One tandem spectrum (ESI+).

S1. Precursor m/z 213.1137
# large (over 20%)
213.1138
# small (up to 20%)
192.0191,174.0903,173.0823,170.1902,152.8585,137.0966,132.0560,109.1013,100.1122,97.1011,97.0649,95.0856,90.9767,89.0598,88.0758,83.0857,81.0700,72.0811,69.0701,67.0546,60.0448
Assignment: Tentative composition C12H13N4+. This ion alone may not settle the call. RT = 8.2 min

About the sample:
Sample origin: Mus musculus
Acquired on: Q Exactive
Material: feces
Treatment: mono-colonized with Prevotella buccae
Data set: Mono-Colonized GF Reporter Mice
Repository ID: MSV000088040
